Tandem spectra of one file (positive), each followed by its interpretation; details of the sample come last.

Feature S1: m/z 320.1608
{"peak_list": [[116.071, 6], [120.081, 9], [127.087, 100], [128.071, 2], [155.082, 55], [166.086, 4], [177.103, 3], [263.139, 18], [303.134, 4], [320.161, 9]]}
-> Likely Gly-Pro-Phe, NCC(=O)N1CCCC1C(=O)NC(Cc1ccccc1)C(=O)O or a close isomer (C16H21N3O4, [M+H]+). Likely class: Polypeptides. Estimated probability 0.74. RT = 156 s.
Ranked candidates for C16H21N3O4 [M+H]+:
  74% Gly-Pro-Phe, NCC(=O)N1CCCC1C(=O)NC(Cc1ccccc1)C(=O)O
  26% none of these
Fragment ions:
  116.071 C5H10NO2+
  120.081 C8H10N+
  127.087 C6H11N2O+
  155.082 C7H11N2O2+
  263.139 C14H19N2O3+ (C2H3NO lost)
  320.161 C16H22N3O4+ precursor

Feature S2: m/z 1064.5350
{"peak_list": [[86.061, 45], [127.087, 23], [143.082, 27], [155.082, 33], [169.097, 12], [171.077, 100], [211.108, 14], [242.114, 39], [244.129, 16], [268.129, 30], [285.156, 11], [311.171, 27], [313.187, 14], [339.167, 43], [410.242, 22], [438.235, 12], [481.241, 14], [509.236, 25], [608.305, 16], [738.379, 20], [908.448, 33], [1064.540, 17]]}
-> Fragments with one fitting formula: 171.077 C7H11N2O3+, 169.097 C8H13N2O2+, 143.082 C6H11N2O2+, 127.087 C6H11N2O+, 86.061 C4H8NO+. RT = 160 s

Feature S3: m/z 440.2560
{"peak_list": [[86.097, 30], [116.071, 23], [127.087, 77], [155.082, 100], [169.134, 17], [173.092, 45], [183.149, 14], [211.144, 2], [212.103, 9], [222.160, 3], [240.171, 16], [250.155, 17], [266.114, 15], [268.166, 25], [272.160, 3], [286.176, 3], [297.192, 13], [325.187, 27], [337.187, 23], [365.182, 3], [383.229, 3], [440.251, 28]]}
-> Ranked ion formulas (unconfirmed): C25H34N3O4+ (score 0.17, explains 80%). Fragments with one fitting formula: 173.092 C7H13N2O3+, 127.087 C6H11N2O+, 116.071 C5H10NO2+, 86.097 C5H12N+. RT = 147 s

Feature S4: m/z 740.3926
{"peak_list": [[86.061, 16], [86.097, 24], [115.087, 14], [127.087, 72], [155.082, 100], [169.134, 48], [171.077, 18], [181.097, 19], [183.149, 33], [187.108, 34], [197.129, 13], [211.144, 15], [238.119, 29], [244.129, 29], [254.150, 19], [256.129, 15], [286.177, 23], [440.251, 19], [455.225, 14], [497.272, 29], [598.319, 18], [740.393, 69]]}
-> Fragments with one fitting formula: 171.077 C7H11N2O3+, 127.087 C6H11N2O+, 115.087 C5H11N2O+, 86.097 C5H12N+, 86.061 C4H8NO+. RT = 159 s

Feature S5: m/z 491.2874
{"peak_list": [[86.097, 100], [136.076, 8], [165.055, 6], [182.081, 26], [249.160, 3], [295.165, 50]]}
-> Ranked ion formulas (unconfirmed): C25H39N4O6+ (score 0.20, explains 100%); C23H44N2O7P+ (score 0.09, explains 100%). Fragments with one fitting formula: 136.076 C8H10NO+, 86.097 C5H12N+. RT = 148 s

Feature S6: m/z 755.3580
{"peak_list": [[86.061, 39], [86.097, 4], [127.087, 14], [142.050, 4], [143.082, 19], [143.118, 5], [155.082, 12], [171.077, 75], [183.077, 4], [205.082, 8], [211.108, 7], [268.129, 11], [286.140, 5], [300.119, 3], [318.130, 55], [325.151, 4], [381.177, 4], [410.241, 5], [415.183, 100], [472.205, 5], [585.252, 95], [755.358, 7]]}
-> Tentative composition C32H51N8O13+. Estimated probability 0.68. RT = 146 s.
Fragment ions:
  86.061 C4H8NO+
  127.087 C6H11N2O+
  142.050 C6H8NO3+
  143.082 C6H11N2O2+
  143.118 C7H15N2O+
  155.082 C7H11N2O2+
  171.077 C7H11N2O3+
  183.077 C8H11N2O3+
  205.082 C7H13N2O5+
  211.108 C10H15N2O3+
  268.129 C12H18N3O4+
  286.140 C12H20N3O5+
  585.252 C24H37N6O11+
  755.358 C32H51N8O13+ precursor

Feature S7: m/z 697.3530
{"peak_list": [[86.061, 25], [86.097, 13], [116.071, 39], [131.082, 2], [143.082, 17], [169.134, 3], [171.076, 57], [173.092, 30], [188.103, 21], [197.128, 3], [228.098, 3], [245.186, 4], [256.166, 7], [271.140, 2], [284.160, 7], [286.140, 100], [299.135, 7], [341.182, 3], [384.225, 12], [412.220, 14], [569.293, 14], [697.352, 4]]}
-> Tentatively CC(C)CC(NC(=O)CNC(=O)C1CC(O)CN1C(=O)C(C)NC(=O)CN)C(=O)N1CC(O)CC1C(=O)NCC(=O)N1CCCC1C(=O)O or a related isomer (C30H48N8O11, [M+H]+). Estimated probability 0.51. RT = 156 s.
Ranked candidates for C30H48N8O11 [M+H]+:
  11% CC(C)CC(NC(=O)CNC(=O)C1CC(O)CN1C(=O)C(C)NC(=O)CN)C(=O)N1CC(O)CC1C(=O)NCC(=O)N1CCCC1C(=O)O
  89% none of these
Fragment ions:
  86.061 C4H8NO+
  86.097 C5H12N+
  116.071 C5H10NO2+
  143.082 C6H11N2O2+
  171.076 C7H11N2O3+
  173.092 C7H13N2O3+
  188.103 C7H14N3O3+
  245.186 C12H25N2O3+
  256.166 C12H22N3O3+
  284.160 C13H22N3O4+
  286.140 C12H20N3O5+
  569.293 C25H41N6O9+
  697.352 C30H49N8O11+ precursor

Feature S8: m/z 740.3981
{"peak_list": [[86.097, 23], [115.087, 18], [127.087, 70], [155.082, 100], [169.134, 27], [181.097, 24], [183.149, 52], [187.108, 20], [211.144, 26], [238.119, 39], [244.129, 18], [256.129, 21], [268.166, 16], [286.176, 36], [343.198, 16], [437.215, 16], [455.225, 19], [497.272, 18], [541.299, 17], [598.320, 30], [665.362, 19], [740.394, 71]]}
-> Fragments with one fitting formula: 155.082 C7H11N2O2+, 127.087 C6H11N2O+, 115.087 C5H11N2O+, 86.097 C5H12N+. RT = 157 s

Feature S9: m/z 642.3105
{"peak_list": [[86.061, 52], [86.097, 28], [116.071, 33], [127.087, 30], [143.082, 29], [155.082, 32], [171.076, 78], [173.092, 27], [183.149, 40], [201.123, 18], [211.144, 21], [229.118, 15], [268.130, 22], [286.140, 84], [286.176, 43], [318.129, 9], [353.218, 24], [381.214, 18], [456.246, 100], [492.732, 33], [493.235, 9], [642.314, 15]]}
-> Ion C27H44N7O11+, likely [M+H]+ of C27H43N7O11; structure open. Likely class: Polypeptides. Estimated probability 0.89. RT = 147 s.
Fragment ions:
  86.061 C4H8NO+
  86.097 C5H12N+
  116.071 C5H10NO2+
  127.087 C6H11N2O+
  143.082 C6H11N2O2+
  155.082 C7H11N2O2+
  171.076 C7H11N2O3+
  173.092 C7H13N2O3+
  183.149 C10H19N2O+
  201.123 C9H17N2O3+
  211.144 C11H19N2O2+
  229.118 C10H17N2O4+
  286.176 C13H24N3O4+
  642.314 C27H44N7O11+ precursor

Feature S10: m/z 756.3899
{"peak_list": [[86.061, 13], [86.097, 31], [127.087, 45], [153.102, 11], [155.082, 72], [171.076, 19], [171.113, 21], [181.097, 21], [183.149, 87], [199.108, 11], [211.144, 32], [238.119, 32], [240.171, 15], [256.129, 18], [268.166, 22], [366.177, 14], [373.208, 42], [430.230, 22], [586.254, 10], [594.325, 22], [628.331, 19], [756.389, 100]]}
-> Tentative composition C32H54N9O12+. This ion alone may not settle the call. Estimated probability 0.50. RT = 155 s.
Fragment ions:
  86.061 C4H8NO+
  86.097 C5H12N+
  127.087 C6H11N2O+
  153.102 C8H13N2O+
  155.082 C7H11N2O2+
  171.076 C7H11N2O3+
  171.113 C8H15N2O2+
  181.097 C9H13N2O2+
  183.149 C10H19N2O+
  199.108 C9H15N2O3+
  211.144 C11H19N2O2+
  238.119 C11H16N3O3+
  240.171 C12H22N3O2+
  256.129 C11H18N3O4+
  268.166 C13H22N3O3+
  756.389 C32H54N9O12+ precursor

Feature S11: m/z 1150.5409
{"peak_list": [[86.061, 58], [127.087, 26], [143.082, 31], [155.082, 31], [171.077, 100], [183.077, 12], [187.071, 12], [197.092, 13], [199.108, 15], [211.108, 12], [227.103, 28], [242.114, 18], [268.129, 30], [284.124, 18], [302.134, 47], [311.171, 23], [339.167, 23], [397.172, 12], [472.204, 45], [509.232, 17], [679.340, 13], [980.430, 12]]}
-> Fragments with one fitting formula: 171.077 C7H11N2O3+, 155.082 C7H11N2O2+, 143.082 C6H11N2O2+, 127.087 C6H11N2O+, 86.061 C4H8NO+. RT = 162 s

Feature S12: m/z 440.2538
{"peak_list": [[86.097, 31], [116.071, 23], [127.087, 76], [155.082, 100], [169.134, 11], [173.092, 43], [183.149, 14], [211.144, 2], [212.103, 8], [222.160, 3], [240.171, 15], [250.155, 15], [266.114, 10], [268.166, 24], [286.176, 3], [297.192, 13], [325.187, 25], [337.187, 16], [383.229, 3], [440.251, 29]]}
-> Fragments with one fitting formula: 173.092 C7H13N2O3+, 127.087 C6H11N2O+, 116.071 C5H10NO2+, 86.097 C5H12N+. RT = 146 s

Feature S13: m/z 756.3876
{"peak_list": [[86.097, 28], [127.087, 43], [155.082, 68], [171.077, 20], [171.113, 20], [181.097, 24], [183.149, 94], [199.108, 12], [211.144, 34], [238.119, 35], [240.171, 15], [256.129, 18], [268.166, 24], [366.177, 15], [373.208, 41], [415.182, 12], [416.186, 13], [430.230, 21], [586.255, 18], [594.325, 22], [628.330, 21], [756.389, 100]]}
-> Ranked ion formulas (unconfirmed): C31H58N5O16+ (score 0.10, explains 96%). Fragments with one fitting formula: 171.077 C7H11N2O3+, 155.082 C7H11N2O2+, 127.087 C6H11N2O+, 86.097 C5H12N+. RT = 152 s

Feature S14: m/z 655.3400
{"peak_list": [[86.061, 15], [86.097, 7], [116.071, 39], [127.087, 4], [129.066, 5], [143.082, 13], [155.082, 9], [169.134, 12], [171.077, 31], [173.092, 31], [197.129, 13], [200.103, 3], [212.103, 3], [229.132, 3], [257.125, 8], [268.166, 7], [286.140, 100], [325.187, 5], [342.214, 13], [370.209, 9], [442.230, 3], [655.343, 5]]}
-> Ion C28H47N8O10+, likely [M+H]+ of C28H46N8O10; structure open. Estimated probability 0.86. RT = 157 s.
Fragment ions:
  86.061 C4H8NO+
  86.097 C5H12N+
  116.071 C5H10NO2+
  127.087 C6H11N2O+
  129.066 C5H9N2O2+
  143.082 C6H11N2O2+
  155.082 C7H11N2O2+
  169.134 C9H17N2O+
  171.077 C7H11N2O3+
  173.092 C7H13N2O3+
  197.129 C10H17N2O2+
  268.166 C13H22N3O3+
  286.140 C12H20N3O5+
  655.343 C28H47N8O10+ precursor

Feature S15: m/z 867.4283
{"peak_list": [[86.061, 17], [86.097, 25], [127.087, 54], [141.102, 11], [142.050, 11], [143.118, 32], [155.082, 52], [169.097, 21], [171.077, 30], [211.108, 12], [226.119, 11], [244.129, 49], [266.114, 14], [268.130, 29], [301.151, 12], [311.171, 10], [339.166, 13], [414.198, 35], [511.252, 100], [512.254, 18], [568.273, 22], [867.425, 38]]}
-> Fragments with one fitting formula: 171.077 C7H11N2O3+, 155.082 C7H11N2O2+, 143.118 C7H15N2O+, 142.050 C6H8NO3+, 127.087 C6H11N2O+, 86.097 C5H12N+, 86.061 C4H8NO+. RT = 150 s

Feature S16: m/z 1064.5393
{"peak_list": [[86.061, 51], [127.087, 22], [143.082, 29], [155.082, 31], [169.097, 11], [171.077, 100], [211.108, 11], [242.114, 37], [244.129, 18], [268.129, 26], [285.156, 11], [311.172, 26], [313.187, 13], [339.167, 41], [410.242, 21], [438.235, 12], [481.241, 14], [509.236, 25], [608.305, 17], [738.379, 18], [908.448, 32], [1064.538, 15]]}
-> Fragments with one fitting formula: 171.077 C7H11N2O3+, 169.097 C8H13N2O2+, 155.082 C7H11N2O2+, 143.082 C6H11N2O2+, 127.087 C6H11N2O+, 86.061 C4H8NO+. RT = 161 s

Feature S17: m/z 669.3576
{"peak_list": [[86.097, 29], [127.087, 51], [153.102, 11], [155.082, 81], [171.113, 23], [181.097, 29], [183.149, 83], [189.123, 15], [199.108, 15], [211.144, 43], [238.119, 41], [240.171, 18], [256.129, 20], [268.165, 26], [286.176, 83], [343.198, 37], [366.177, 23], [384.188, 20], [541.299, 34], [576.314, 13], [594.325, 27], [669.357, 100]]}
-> Ion C29H49N8O10+, likely [M+H]+ of C29H48N8O10; structure open. Likely class: Polypeptides. Estimated probability 0.83. RT = 155 s.
Ranked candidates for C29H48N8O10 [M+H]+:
  11% CC(C)CC(NC(=O)C1CCCN1C(=O)CNC(=O)C(NC(=O)C1CCCN1C(=O)CNC(=O)C(C)N)C(C)O)C(=O)NCC(=O)O (in silico)
  89% none of these
Fragment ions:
  86.097 C5H12N+
  127.087 C6H11N2O+
  153.102 C8H13N2O+
  155.082 C7H11N2O2+
  171.113 C8H15N2O2+
  181.097 C9H13N2O2+
  183.149 C10H19N2O+
  189.123 C8H17N2O3+
  199.108 C9H15N2O3+
  211.144 C11H19N2O2+
  238.119 C11H16N3O3+
  240.171 C12H22N3O2+
  256.129 C11H18N3O4+
  268.165 C13H22N3O3+
  286.176 C13H24N3O4+
  541.299 C24H41N6O8+
  576.314 C27H42N7O7+ (C2H7NO3 lost)
  594.325 C27H44N7O8+ (C2H5NO2 lost)
  669.357 C29H49N8O10+ precursor

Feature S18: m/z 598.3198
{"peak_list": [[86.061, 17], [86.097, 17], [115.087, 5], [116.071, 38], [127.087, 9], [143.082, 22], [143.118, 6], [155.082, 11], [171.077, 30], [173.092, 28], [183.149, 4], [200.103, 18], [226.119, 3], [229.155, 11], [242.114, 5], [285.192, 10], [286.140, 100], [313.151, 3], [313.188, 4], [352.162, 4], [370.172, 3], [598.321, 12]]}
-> Ion C26H44N7O9+, likely [M+H]+ of C26H43N7O9; structure open. A better scan would help confirm this. Estimated probability 0.79. RT = 157 s.
Fragment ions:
  86.061 C4H8NO+
  86.097 C5H12N+
  115.087 C5H11N2O+
  116.071 C5H10NO2+
  127.087 C6H11N2O+
  143.082 C6H11N2O2+
  143.118 C7H15N2O+
  155.082 C7H11N2O2+
  171.077 C7H11N2O3+
  173.092 C7H13N2O3+
  183.149 C10H19N2O+
  200.103 C8H14N3O3+
  229.155 C11H21N2O3+
  242.114 C10H16N3O4+
  285.192 C13H25N4O3+
  598.321 C26H44N7O9+ precursor

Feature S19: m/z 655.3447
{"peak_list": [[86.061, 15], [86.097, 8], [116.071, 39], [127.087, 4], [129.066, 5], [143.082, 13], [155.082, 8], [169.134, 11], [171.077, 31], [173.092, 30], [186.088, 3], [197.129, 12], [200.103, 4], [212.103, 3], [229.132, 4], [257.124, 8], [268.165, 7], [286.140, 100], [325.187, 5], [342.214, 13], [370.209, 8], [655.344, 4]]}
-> Ion C28H47N8O10+, likely [M+H]+ of C28H46N8O10; structure open. Estimated probability 0.86. RT = 158 s.
Fragment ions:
  86.061 C4H8NO+
  86.097 C5H12N+
  116.071 C5H10NO2+
  127.087 C6H11N2O+
  129.066 C5H9N2O2+
  143.082 C6H11N2O2+
  155.082 C7H11N2O2+
  169.134 C9H17N2O+
  171.077 C7H11N2O3+
  173.092 C7H13N2O3+
  197.129 C10H17N2O2+
  268.165 C13H22N3O3+
  286.140 C12H20N3O5+
  655.344 C28H47N8O10+ precursor

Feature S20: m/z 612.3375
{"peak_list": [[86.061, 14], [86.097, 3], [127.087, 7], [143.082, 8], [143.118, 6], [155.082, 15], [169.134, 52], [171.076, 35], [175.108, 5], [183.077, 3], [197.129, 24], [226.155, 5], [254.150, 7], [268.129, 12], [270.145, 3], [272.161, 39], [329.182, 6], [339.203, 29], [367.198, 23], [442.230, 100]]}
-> Tentative composition C27H46N7O9+. Estimated probability 0.60. RT = 154 s.
Fragment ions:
  86.061 C4H8NO+
  127.087 C6H11N2O+
  143.082 C6H11N2O2+
  143.118 C7H15N2O+
  155.082 C7H11N2O2+
  169.134 C9H17N2O+
  171.076 C7H11N2O3+
  175.108 C7H15N2O3+
  197.129 C10H17N2O2+
  226.155 C11H20N3O2+
  254.150 C12H20N3O3+
  268.129 C12H18N3O4+
  272.161 C12H22N3O4+
  442.230 C19H32N5O7+

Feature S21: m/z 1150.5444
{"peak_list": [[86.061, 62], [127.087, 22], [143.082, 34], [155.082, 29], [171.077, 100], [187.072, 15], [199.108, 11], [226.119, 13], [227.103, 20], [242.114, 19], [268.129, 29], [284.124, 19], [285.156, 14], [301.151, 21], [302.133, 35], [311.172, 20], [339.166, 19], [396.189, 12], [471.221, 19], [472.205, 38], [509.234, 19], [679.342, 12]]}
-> Fragments with one fitting formula: 171.077 C7H11N2O3+, 143.082 C6H11N2O2+, 127.087 C6H11N2O+, 86.061 C4H8NO+. RT = 159 s

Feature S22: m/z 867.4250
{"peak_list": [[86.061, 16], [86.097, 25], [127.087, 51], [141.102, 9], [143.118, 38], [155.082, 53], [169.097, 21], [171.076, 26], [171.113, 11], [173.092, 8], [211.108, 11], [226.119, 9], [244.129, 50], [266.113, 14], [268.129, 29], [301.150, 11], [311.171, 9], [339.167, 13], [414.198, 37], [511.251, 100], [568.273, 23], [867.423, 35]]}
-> Fragments with one fitting formula: 173.092 C7H13N2O3+, 171.076 C7H11N2O3+, 143.118 C7H15N2O+, 127.087 C6H11N2O+, 86.097 C5H12N+, 86.061 C4H8NO+. RT = 151 s

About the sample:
Sample origin: Alteromonas
Acquired on: Q Exactive
Sample metadata: medium: iron-free medium; genotype: wild type; extract: PPL SPE, acidified to pH 2
Study: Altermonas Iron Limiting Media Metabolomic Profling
